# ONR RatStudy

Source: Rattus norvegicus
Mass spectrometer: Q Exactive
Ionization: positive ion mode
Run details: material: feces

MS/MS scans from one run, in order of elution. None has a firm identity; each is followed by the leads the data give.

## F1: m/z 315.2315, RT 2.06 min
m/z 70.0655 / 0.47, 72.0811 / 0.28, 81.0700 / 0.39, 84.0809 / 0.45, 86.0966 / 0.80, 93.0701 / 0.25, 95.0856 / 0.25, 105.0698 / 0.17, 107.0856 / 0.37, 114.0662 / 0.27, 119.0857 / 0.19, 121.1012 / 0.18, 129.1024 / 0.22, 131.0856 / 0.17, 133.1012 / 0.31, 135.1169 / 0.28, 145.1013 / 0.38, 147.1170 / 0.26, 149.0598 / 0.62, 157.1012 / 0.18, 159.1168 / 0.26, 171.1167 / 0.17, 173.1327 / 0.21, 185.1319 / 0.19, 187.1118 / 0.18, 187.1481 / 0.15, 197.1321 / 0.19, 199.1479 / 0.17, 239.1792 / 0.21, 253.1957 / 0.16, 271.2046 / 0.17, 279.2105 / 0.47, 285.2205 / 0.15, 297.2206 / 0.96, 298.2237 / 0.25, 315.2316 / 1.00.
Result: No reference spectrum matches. No confident formula. Mass differences fit H2O to 297.2206, CH2O to 285.2205, 2 H2O to 279.2105. Fragments with one fitting formula: 173.1327 C13H17+, 171.1167 C13H15+, 159.1168 C12H15+, 157.1012 C12H13+, 147.1170 C11H15+, 145.1013 C11H13+, 135.1169 C10H15+, 133.1012 C10H13+, 131.0856 C10H11+, 121.1012 C9H13+, 119.0857 C9H11+, 107.0856 C8H11+, 105.0698 C8H9+, 95.0856 C7H11+, 93.0701 C7H9+, 86.0966 C5H12N+, 84.0809 C5H10N+, 81.0700 C6H9+, 72.0811 C4H10N+, 70.0655 C4H8N+. Often a marker: 86.0966 (leucine or isoleucine immonium), 84.0809 (lysine or pipecolate immonium), 70.0655 (proline immonium); isomers are possible.

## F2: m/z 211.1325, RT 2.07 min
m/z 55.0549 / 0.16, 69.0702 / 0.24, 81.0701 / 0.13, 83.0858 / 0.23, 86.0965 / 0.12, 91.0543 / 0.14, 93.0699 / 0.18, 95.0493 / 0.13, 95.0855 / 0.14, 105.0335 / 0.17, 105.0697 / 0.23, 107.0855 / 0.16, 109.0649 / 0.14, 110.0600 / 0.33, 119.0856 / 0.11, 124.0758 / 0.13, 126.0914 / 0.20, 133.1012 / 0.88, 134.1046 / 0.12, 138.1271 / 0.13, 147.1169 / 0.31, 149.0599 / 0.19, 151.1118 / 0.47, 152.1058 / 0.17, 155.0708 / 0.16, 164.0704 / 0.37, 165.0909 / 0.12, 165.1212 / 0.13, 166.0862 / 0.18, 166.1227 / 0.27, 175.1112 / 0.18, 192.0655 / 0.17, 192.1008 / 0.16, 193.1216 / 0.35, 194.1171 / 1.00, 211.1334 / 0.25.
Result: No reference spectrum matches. No confident formula. Mass differences fit H2O to 193.1216, 2 H2O to 175.1112, C2H4O2 to 151.1118, CH2O2 + H2O to 147.1169. Fragments with one fitting formula: 155.0708 C8H11O3+, 151.1118 C10H15O+, 147.1169 C11H15+, 138.1271 C9H16N+, 133.1012 C10H13+, 119.0856 C9H11+, 109.0649 C7H9O+, 107.0855 C8H11+, 105.0697 C8H9+, 95.0855 C7H11+, 95.0493 C6H7O+, 93.0699 C7H9+, 91.0543 C7H7+, 86.0965 C5H12N+, 83.0858 C6H11+, 81.0701 C6H9+, 69.0702 C5H9+, 55.0549 C4H7+.

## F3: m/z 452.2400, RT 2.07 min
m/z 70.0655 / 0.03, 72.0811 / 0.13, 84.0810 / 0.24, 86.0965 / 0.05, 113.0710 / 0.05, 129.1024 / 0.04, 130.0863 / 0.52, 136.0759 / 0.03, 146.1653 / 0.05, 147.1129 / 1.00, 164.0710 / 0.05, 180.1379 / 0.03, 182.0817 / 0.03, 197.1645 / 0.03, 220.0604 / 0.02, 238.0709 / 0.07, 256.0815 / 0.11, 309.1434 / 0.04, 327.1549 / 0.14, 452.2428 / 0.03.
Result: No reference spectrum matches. Tentative formulas, best first: C22H34N3O7+ 0.15. Fragments with one fitting formula: 147.1129 C6H15N2O2+, 146.1653 C7H20N3+, 130.0863 C6H12NO2+, 84.0810 C5H10N+, 72.0811 C4H10N+. Often a marker: 84.0810 (lysine or pipecolate immonium); isomers are possible.

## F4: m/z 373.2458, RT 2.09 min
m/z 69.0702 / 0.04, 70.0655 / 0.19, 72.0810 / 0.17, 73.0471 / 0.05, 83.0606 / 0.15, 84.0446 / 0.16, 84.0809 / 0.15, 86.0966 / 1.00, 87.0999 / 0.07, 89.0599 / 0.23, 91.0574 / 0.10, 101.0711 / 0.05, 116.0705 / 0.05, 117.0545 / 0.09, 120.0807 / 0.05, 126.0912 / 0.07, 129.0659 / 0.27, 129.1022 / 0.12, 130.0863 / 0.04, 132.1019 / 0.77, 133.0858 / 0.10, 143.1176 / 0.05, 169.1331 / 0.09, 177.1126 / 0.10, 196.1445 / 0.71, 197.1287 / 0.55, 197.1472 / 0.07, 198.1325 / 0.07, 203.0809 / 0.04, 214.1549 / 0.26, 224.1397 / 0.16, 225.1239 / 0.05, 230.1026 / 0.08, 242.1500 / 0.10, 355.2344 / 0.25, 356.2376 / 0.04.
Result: [M+H]+ of C17H32N4O5; a weak lead is Gln-Leu-Ile, CCC(C)C(NC(=O)C(CC(C)C)NC(=O)C(N)CCC(N)=O)C(=O)O or something close to it. Confidence 0.52.
Fragment ions: 69.0702 C5H9+; 70.0655 C4H8N+; 72.0810 C4H10N+; 83.0606 C4H7N2+; 84.0446 C4H6NO+; 84.0809 C5H10N+; 86.0966 C5H12N+; 101.0711 C4H9N2O+; 116.0705 C5H10NO2+; 117.0545 C5H9O3+; 120.0807 C8H10N+; 126.0912 C7H12NO+; 129.0659 C5H9N2O2+; 129.1022 C6H13N2O+; 130.0863 C6H12NO2+; 132.1019 C6H14NO2+; 143.1176 C7H15N2O+; 169.1331 C9H17N2O+; 196.1445 C10H18N3O+ (C7H15NO4 lost); 197.1287 C10H17N2O2+ (C7H16N2O3 lost); 214.1549 C10H20N3O2+ (C7H13NO3 lost); 224.1397 C11H18N3O2+ (C6H15NO3 lost); 225.1239 C11H17N2O3+ (C6H16N2O2 lost); 230.1026 C10H16NO5+ (C7H17N3 lost); 242.1500 C11H20N3O3+ (C6H13NO2 lost); 355.2344 C17H31N4O4+ (H2O lost)
Possible structures for C17H32N4O5 [M+H]+ (probability): Gln-Ile-Leu, CCC(C)C(NC(=O)C(N)CCC(N)=O)C(=O)NC(CC(C)C)C(=O)O (0.08); Gln-Leu-Ile, CCC(C)C(NC(=O)C(CC(C)C)NC(=O)C(N)CCC(N)=O)C(=O)O (0.05); Gln-Leu-Leu, CC(C)CC(NC(=O)C(CC(C)C)NC(=O)C(N)CCC(N)=O)C(=O)O (0.05); none of these (0.82)

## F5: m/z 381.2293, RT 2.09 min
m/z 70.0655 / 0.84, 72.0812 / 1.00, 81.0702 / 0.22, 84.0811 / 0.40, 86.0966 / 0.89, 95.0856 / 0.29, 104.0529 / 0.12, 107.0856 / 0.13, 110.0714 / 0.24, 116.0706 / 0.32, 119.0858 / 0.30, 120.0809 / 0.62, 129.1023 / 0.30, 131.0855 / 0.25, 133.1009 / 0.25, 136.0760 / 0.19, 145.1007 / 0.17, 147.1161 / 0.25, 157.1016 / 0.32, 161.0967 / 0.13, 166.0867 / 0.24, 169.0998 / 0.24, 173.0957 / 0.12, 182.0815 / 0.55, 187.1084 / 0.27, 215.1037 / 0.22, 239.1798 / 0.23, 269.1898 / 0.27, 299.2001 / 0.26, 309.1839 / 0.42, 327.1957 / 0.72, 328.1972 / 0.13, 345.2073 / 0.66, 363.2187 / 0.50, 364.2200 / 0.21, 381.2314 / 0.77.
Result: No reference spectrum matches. Tentative formulas, best first: C20H34N2O3P+ 0.16; C21H34ClN2O2+ 0.14. Mass differences fit H2O to 363.2187, 2 H2O to 345.2073. Fragments with one fitting formula: 157.1016 C12H13+, 147.1161 C11H15+, 145.1007 C11H13+, 136.0760 C8H10NO+, 133.1009 C10H13+, 131.0855 C10H11+, 129.1023 C6H13N2O+, 120.0809 C8H10N+, 119.0858 C9H11+, 116.0706 C5H10NO2+, 107.0856 C8H11+, 95.0856 C7H11+, 86.0966 C5H12N+, 84.0811 C5H10N+, 81.0702 C6H9+, 72.0812 C4H10N+, 70.0655 C4H8N+. Often a marker: 136.0760 (tyrosine immonium), 120.0809 (phenylalanine immonium), 86.0966 (leucine or isoleucine immonium); isomers are possible.

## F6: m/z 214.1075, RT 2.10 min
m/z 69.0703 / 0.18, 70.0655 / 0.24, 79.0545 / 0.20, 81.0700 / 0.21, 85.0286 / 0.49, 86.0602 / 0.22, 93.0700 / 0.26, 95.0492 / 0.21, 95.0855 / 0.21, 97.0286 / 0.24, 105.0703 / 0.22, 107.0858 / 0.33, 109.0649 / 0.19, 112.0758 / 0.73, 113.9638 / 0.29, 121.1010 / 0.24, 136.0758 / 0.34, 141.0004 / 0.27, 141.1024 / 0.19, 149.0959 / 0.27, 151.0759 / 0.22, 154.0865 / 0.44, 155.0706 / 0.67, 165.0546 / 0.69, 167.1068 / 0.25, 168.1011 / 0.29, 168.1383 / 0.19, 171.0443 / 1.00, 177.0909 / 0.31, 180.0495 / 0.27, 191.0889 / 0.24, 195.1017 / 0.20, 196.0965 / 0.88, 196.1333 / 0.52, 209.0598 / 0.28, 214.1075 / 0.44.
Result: Ion formula C10H16NO4+; adduct and structure open. Confidence 0.91.
Fragment ions: 69.0703 C5H9+ (C5H7NO4 lost); 70.0655 C4H8N+ (C6H8O4 lost); 79.0545 C6H7+ (C4H9NO4 lost); 81.0700 C6H9+ (C4H7NO4 lost); 85.0286 C4H5O2+ (C6H11NO2 lost); 86.0602 C4H8NO+ (C6H8O3 lost); 93.0700 C7H9+ (C3H7NO4 lost); 95.0492 C6H7O+ (C4H9NO3 lost); 95.0855 C7H11+ (C3H5NO4 lost); 97.0286 C5H5O2+ (C5H11NO2 lost); 105.0703 C8H9+ (C2H7NO4 lost); 107.0858 C8H11+ (C2H5NO4 lost); 109.0649 C7H9O+ (C3H7NO3 lost); 112.0758 C6H10NO+ (C4H6O3 lost); 121.1010 C9H13+ (CH3NO4 lost); 136.0758 C8H10NO+ (C2H6O3 lost); 151.0759 C9H11O2+ (CH5NO2 lost); 154.0865 C8H12NO2+ (C2H4O2 lost); 155.0706 C8H11O3+ (C2H5NO lost); 165.0546 C9H9O3+ (CH7NO lost); 168.1011 C9H14NO2+ (CH2O2 lost); 196.0965 C10H14NO3+ (H2O lost); 214.1075 C10H16NO4+ (precursor)

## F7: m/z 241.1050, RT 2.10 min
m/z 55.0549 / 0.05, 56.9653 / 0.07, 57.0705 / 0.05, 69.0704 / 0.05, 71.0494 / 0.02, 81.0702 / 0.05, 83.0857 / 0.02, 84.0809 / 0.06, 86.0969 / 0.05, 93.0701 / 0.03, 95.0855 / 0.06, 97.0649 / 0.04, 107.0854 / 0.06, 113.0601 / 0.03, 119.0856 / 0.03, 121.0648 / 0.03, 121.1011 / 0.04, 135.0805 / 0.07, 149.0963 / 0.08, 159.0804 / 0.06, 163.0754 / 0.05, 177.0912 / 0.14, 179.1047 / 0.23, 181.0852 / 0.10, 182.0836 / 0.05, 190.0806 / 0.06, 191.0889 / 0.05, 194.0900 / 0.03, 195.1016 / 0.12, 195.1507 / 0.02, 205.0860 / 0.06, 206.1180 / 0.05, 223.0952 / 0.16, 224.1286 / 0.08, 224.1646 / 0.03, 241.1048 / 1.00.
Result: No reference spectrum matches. No confident formula. Mass differences fit H2O to 223.0952. Fragments with one fitting formula: 121.1011 C9H13+, 113.0601 C6H9O2+, 107.0854 C8H11+, 97.0649 C6H9O+, 95.0855 C7H11+, 86.0969 C5H12N+, 84.0809 C5H10N+, 83.0857 C6H11+, 81.0702 C6H9+, 71.0494 C4H7O+, 69.0704 C5H9+, 57.0705 C4H9+, 55.0549 C4H7+. Often a marker: 86.0969 (leucine or isoleucine immonium), 84.0809 (lysine or pipecolate immonium); isomers are possible.

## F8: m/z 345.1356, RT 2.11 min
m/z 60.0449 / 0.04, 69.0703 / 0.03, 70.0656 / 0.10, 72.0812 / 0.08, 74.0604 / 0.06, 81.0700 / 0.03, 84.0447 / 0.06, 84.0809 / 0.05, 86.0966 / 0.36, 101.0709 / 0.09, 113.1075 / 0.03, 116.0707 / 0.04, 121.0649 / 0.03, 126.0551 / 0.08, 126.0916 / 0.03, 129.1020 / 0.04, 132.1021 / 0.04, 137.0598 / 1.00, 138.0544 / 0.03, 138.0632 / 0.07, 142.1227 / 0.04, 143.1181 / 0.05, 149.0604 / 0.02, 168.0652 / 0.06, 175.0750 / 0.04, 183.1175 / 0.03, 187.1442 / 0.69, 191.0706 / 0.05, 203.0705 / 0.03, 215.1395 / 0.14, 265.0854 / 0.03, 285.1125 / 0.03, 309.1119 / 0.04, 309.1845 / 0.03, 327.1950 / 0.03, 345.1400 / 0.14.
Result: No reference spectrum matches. No confident formula. Fragments with one fitting formula: 143.1181 C7H15N2O+, 126.0551 C6H8NO2+, 101.0709 C4H9N2O+, 86.0966 C5H12N+, 84.0447 C4H6NO+, 74.0604 C3H8NO+, 72.0812 C4H10N+, 70.0656 C4H8N+. Often a marker: 86.0966 (leucine or isoleucine immonium); isomers are possible.

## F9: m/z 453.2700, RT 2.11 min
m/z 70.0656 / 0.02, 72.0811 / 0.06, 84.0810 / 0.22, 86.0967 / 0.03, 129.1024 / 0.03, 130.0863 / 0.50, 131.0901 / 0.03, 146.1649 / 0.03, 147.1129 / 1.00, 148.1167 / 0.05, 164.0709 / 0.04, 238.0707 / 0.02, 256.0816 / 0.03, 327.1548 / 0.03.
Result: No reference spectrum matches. Tentative formulas, best first: C22H37N4O6+ 0.16. Fragments with one fitting formula: 147.1129 C6H15N2O2+, 130.0863 C6H12NO2+, 84.0810 C5H10N+, 72.0811 C4H10N+. Often a marker: 84.0810 (lysine or pipecolate immonium); isomers are possible.

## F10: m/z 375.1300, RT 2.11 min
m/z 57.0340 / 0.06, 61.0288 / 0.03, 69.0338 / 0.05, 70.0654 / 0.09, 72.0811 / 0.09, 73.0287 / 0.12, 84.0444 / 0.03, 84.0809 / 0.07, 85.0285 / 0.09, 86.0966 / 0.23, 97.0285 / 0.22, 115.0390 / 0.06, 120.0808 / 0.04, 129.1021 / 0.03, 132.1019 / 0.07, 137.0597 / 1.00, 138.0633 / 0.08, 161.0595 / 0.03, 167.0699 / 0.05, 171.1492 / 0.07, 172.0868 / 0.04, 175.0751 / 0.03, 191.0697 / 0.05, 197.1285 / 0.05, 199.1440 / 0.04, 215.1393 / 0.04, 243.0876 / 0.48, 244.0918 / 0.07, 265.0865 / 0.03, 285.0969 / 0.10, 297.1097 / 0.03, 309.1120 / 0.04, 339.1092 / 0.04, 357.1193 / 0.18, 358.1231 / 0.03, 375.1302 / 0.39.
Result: [M+H]+ of C17H18N4O6; a weak lead is Vitamin B2 aldehyde, Cc1cc2nc3c(=O)[nH]c(=O)nc-3n(CC(O)C(O)C(O)C=O)c2cc1C or something close to it. Class: Pteridines and derivatives. Confidence 0.51.
Fragment ions: 57.0340 C3H5O+; 69.0338 C4H5O+; 70.0654 C4H8N+; 72.0811 C4H10N+; 73.0287 C3H5O2+; 84.0809 C5H10N+; 85.0285 C4H5O2+; 86.0966 C5H12N+; 97.0285 C5H5O2+; 115.0390 C5H7O3+; 120.0808 C8H10N+; 137.0597 C8H9O2+; 167.0699 C9H11O3+; 172.0868 C10H10N3+; 191.0697 C11H11O3+ (C6H8N4O3 lost); 243.0876 C12H11N4O2+ (C5H8O4 lost); 285.0969 C14H13N4O3+ (C3H6O3 lost); 339.1092 C17H15N4O4+ (2 H2O lost); 357.1193 C17H17N4O5+ (H2O lost); 375.1302 C17H19N4O6+ (precursor)
Possible structures for C17H18N4O6 [M+H]+ (probability): Vitamin B2 aldehyde, Cc1cc2nc3c(=O)[nH]c(=O)nc-3n(CC(O)C(O)C(O)C=O)c2cc1C (0.41); Cc1cc2nc3c(=O)[nH]c(=O)nc-3n(CC3OC(O)C(O)C3O)c2cc1C (0.14); Cc1cc2nc3c(=O)[nH]c(=O)nc-3n(C3OCC(O)C(O)C3O)c2cc1C (0.04); none of these (0.41)

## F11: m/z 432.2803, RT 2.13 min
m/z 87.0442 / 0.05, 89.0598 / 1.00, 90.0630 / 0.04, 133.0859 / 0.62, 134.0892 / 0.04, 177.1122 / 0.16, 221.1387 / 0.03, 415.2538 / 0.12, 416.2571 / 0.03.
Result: Likely Nonaethylene glycol, OCCOCCOCCOCCOCCOCCOCCOCCOCCO (C18H38O10, [M+NH4]+). Class: Organooxygen compounds. Confidence 0.88.
Fragment ions: 87.0442 C4H7O2+; 89.0598 C4H9O2+ from *CCOCCO; 133.0859 C6H13O3+ from *CCOCCOCCO; 177.1122 C8H17O4+ from *CCOCCOCCOCCO; 415.2538 C18H39O10+ (NH3 lost)
Possible structures for C18H38O10 [M+NH4]+ (probability): Nonaethylene glycol, OCCOCCOCCOCCOCCOCCOCCOCCOCCO (0.88); none of these (0.12)

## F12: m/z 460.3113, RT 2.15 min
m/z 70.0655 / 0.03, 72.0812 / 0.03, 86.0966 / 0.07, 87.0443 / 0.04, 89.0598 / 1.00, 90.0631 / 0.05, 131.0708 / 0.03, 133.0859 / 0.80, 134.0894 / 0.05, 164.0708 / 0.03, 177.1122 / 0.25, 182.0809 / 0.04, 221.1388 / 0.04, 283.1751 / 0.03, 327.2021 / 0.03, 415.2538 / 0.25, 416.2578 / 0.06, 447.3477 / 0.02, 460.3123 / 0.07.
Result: Tentatively PEG-10EO, CCOCCOCCOCCOCCOCCOCCOCCOCCOCCO (C20H42O10, [M+NH4]+). Class: Organooxygen compounds. Confidence 0.54.
Fragment ions: 87.0443 C4H7O2+; 89.0598 C4H9O2+; 133.0859 C6H13O3+; 177.1122 C8H17O4+; 182.0809 C9H12NO3+; 221.1388 C10H21O5+; 415.2538 C18H39O10+ (C2H7N lost); 460.3123 C20H46NO10+ (precursor)
Possible structures for C20H42O10 [M+NH4]+ (probability): PEG-10EO, CCOCCOCCOCCOCCOCCOCCOCCOCCOCCO (0.54); none of these (0.46)

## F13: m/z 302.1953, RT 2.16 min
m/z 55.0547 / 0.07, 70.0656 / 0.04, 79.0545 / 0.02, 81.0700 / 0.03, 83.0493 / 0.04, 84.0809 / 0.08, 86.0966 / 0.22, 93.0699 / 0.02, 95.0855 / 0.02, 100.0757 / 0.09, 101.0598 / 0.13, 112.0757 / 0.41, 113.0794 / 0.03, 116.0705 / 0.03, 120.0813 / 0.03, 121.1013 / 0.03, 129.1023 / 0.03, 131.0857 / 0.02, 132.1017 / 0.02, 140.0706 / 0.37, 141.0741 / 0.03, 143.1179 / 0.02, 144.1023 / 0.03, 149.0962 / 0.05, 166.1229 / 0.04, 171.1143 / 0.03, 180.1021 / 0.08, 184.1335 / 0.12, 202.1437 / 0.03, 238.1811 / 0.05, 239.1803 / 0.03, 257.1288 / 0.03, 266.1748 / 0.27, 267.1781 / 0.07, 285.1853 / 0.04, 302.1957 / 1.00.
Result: Ion C15H28NO5+, likely [M+H]+ of C15H27NO5; structure open. This scan alone may not settle the call. Confidence 0.80.
Fragment ions: 55.0547 C4H7+; 70.0656 C4H8N+; 79.0545 C6H7+; 81.0700 C6H9+; 83.0493 C5H7O+; 84.0809 C5H10N+; 86.0966 C5H12N+; 93.0699 C7H9+; 95.0855 C7H11+; 100.0757 C5H10NO+; 101.0598 C5H9O2+; 112.0757 C6H10NO+ (C9H18O4 lost); 116.0705 C5H10NO2+ (C10H18O3 lost); 120.0813 C8H10N+ (C7H18O5 lost); 121.1013 C9H13+ (C6H15NO5 lost); 131.0857 C10H11+ (C5H17NO5 lost); 132.1017 C6H14NO2+ (C9H14O3 lost); 140.0706 C7H10NO2+ (C8H18O3 lost); 144.1023 C7H14NO2+ (C8H14O3 lost); 149.0962 C10H13O+ (C5H15NO4 lost); 166.1229 C10H16NO+ (C5H12O4 lost); 184.1335 C10H18NO2+ (C5H10O3 lost); 202.1437 C10H20NO3+ (C5H8O2 lost); 238.1811 C14H24NO2+ (CH2O2 + H2O lost); 266.1748 C15H24NO3+ (2 H2O lost); 302.1957 C15H28NO5+ (precursor)

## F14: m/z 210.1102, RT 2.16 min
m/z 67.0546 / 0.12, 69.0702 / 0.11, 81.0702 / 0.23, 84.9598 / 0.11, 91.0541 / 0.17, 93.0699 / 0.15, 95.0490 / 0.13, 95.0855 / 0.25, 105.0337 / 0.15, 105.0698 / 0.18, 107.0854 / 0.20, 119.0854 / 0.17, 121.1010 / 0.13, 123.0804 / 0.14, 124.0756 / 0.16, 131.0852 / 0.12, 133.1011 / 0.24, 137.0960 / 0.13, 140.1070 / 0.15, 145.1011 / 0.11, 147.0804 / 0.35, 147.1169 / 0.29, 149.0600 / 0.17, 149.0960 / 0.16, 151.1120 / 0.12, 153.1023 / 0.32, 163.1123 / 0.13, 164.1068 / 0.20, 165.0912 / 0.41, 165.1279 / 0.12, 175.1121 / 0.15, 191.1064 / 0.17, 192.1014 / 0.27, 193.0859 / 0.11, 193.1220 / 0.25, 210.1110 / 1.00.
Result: Tentative composition C9H17NNaO3+. Another ion of the same compound would help confirm this.

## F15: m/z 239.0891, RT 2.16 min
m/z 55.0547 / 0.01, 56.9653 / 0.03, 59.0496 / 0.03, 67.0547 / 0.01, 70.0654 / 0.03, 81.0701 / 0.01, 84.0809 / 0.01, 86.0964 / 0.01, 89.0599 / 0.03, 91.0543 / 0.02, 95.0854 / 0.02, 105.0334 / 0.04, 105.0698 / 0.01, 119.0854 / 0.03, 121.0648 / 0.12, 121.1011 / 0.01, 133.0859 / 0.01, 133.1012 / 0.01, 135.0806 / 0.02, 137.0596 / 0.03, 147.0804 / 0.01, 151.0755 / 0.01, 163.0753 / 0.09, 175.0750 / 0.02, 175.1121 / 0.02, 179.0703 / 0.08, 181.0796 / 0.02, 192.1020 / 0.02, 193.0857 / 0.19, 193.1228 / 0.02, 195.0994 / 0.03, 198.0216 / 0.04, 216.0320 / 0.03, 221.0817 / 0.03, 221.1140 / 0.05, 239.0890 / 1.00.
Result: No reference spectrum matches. Tentative formulas, best first: C6H16N4O4P+ 0.16. Mass differences fit CO2 to 195.0994. Fragments with one fitting formula: 95.0854 C7H11+, 89.0599 C4H9O2+, 86.0964 C5H12N+, 84.0809 C5H10N+, 81.0701 C6H9+, 70.0654 C4H8N+, 67.0547 C5H7+, 59.0496 C3H7O+, 55.0547 C4H7+. Often a marker: 89.0599 (polyethylene glycol unit); isomers are possible.

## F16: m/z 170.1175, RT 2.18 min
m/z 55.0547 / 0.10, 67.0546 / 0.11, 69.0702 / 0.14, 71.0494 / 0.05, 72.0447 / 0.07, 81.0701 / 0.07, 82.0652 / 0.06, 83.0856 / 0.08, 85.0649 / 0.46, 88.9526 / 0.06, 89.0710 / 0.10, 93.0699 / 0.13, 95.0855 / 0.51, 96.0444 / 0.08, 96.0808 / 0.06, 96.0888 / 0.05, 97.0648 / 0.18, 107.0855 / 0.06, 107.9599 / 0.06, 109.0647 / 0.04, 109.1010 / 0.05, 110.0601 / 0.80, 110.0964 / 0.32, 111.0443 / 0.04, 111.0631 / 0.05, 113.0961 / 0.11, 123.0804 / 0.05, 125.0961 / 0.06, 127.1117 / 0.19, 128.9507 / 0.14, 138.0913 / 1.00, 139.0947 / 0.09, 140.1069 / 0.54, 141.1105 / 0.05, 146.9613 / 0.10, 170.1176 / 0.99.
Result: Ion C9H16NO2+, likely [M+H]+ of C9H15NO2; structure open. Confidence 0.83.
Fragment ions: 55.0547 C4H7+ (C5H9NO2 lost); 67.0546 C5H7+ (C4H9NO2 lost); 69.0702 C5H9+ (C4H7NO2 lost); 71.0494 C4H7O+ (C5H9NO lost); 72.0447 C3H6NO+ (C6H10O lost); 81.0701 C6H9+ (C3H7NO2 lost); 82.0652 C5H8N+ (C4H8O2 lost); 83.0856 C6H11+ (C3H5NO2 lost); 85.0649 C5H9O+ (C4H7NO lost); 93.0699 C7H9+ (C2H7NO2 lost); 95.0855 C7H11+ (C2H5NO2 lost); 96.0444 C5H6NO+ (C4H10O lost); 96.0808 C6H10N+ (C3H6O2 lost); 97.0648 C6H9O+ (C3H7NO lost); 107.0855 C8H11+ (CH5NO2 lost); 109.0647 C7H9O+ (C2H7NO lost); 109.1010 C8H13+ (CH3NO2 lost); 110.0601 C6H8NO+ (C3H8O lost); 110.0964 C7H12N+ (C2H4O2 lost); 111.0443 C6H7O2+ (C3H9N lost); 113.0961 C7H13O+ (C2H3NO lost); 123.0804 C8H11O+ (CH5NO lost); 125.0961 C8H13O+ (CH3NO lost); 127.1117 C8H15O+ (HNCO lost); 138.0913 C8H12NO+ (CH4O lost); 140.1069 C8H14NO+ (CH2O lost); 170.1176 C9H16NO2+ (precursor)
